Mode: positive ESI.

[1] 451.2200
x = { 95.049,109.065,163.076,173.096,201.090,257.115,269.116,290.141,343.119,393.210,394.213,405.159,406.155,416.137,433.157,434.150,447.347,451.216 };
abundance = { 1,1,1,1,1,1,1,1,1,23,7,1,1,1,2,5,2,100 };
Small ions: 109.065 C7H9O+, 95.049 C6H7O+. No formula scored well. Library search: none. RT 4.0 min.

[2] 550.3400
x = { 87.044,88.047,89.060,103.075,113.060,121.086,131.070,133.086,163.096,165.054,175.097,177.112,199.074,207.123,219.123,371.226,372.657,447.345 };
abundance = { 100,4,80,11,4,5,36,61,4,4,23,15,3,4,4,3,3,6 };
Likely formula C23H48O13 ([M+NH4]+, ion C23H52NO13+). RT 4.4 min.
Fragment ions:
- 177.112 C8H17O4+
- 175.097 C8H15O4+
- 163.096 C7H15O4+
- 133.086 C6H13O3+
- 131.070 C6H11O3+
- 121.086 C5H13O3+
- 113.060 C6H9O2+
- 103.075 C5H11O2+
- 89.060 C4H9O2+
- 87.044 C4H7O2+

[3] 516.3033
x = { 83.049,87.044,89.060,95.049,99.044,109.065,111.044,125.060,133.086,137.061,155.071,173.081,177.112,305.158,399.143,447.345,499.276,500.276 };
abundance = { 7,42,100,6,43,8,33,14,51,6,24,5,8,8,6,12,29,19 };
Best ion formula, uncertain: C22H46NO12+. RT 4.0 min.
Structure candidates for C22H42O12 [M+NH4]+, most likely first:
- OCCOCCOCCOCCOC1COC2C(OCCOCCOCCOCCO)COC12, p=0.28
- O=C(CCCCC(=O)OCCOCCOCCOCCO)OCCOCCOCCOCCO, p=0.06
- OCCOCCOCCOCCOCCOC1COC2C(OCCOCCOCCO)COC12 (in silico), p=0.03
- other, p=0.63
Fragment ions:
- 499.276 C22H43O12+ (loss of NH3)
- 177.112 C8H17O4+
- 173.081 C8H13O4+
- 155.071 C8H11O3+
- 137.061 C8H9O2+
- 133.086 C6H13O3+
- 125.060 C7H9O2+
- 111.044 C6H7O2+
- 109.065 C7H9O+
- 99.044 C5H7O2+
- 95.049 C6H7O+
- 89.060 C4H9O2+
- 87.044 C4H7O2+
- 83.049 C5H7O+

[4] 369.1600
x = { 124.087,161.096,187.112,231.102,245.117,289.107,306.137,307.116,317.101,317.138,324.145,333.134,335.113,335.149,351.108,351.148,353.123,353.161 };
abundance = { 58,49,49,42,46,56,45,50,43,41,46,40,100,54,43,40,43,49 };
No formula scored well. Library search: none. RT 4.0 min.

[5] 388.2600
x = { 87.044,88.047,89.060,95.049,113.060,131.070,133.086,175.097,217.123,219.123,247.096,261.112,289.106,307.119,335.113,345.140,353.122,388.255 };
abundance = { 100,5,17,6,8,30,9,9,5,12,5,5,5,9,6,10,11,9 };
Small ions: 133.086 C6H13O3+, 131.070 C6H11O3+, 113.060 C6H9O2+, 95.049 C6H7O+, 89.060 C4H9O2+, 87.044 C4H7O2+. No formula scored well. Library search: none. RT 4.3 min.

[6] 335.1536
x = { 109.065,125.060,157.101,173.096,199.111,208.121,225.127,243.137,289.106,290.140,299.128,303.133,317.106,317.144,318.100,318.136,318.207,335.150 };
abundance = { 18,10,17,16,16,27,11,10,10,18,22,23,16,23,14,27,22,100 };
Losses from the precursor: H2O to 317.144. Small ions: 157.101 C12H13+, 109.065 C7H9O+. No formula scored well. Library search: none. RT 4.3 min.

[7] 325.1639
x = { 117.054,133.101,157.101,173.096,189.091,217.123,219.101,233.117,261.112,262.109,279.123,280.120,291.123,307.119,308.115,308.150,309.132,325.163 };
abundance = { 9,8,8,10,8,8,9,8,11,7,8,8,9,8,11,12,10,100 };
Losses from the precursor: C2H6O to 279.123. Small ions: 157.101 C12H13+, 133.101 C10H13+, 117.054 C5H9O3+. No formula scored well. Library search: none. RT 4.4 min.

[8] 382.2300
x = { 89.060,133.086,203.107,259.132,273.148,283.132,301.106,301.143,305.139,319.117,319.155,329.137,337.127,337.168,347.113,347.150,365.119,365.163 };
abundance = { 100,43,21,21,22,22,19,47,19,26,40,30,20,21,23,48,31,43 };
Small ions: 133.086 C6H13O3+, 89.060 C4H9O2+. No formula scored well. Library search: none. RT 4.9 min.

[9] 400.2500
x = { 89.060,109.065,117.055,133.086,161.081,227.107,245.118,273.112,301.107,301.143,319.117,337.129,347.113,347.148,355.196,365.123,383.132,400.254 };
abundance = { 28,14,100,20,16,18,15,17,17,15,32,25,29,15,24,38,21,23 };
Small ions: 133.086 C6H13O3+, 117.055 C5H9O3+, 109.065 C7H9O+, 89.060 C4H9O2+. No formula scored well. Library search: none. RT 4.1 min.

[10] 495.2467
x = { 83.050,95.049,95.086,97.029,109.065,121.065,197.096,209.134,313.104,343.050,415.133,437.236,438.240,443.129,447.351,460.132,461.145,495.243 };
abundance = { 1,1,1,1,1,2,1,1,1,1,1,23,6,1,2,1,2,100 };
Small ions: 121.065 C8H9O+, 95.049 C6H7O+. No formula scored well. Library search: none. RT 4.2 min.

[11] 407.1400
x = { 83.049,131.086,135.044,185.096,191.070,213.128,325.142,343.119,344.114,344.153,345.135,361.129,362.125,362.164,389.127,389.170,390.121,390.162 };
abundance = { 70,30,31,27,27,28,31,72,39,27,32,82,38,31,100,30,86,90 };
Small ions: 131.086 C10H11+, 83.049 C5H7O+. No formula scored well. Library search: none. RT 3.8 min.

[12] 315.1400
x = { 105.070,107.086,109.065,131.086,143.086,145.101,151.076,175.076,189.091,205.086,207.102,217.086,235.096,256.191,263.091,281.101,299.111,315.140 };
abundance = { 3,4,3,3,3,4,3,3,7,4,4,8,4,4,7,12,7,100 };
Small ions: 151.076 C9H11O2+, 145.101 C11H13+, 143.086 C11H11+, 131.086 C10H11+, 109.065 C7H9O+, 107.086 C8H11+, 105.070 C8H9+. No formula scored well. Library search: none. RT 3.8 min.

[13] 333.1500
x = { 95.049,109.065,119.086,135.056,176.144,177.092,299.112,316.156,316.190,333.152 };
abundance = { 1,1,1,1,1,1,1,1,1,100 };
Best ion formula, uncertain: C13H26NaO8+. This ion alone may not settle the call. RT 3.7 min.

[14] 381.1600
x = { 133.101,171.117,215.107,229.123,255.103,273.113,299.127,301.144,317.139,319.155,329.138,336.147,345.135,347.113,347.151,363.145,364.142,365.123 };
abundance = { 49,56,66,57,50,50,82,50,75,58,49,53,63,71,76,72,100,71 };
Small ions: 171.117 C13H15+, 133.101 C10H13+. No formula scored well. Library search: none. RT 4.5 min.

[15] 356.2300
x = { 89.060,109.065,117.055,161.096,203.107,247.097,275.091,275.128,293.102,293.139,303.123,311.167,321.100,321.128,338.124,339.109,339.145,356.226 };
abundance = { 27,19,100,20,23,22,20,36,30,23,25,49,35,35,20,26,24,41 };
Likely formula C15H30O8 ([M+NH4]+, ion C15H34NO8+). Some main peaks are unassigned, so the spectrum may be mixed. RT 3.7 min.

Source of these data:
Source given for the study: environmental samples
MS platform: Q Exactive
Preparation in this study: Seawater extracted on PPL solid-phase cartridges, eluted with methanol; LC-MS/MS in positive mode on a Q Exactive.
Method: positive mode
Extract: PPL solid-phase extraction
Material: seawater dissolved organic matter
Study: Marine DOM Hawaii K-Bay Survey
Keywords: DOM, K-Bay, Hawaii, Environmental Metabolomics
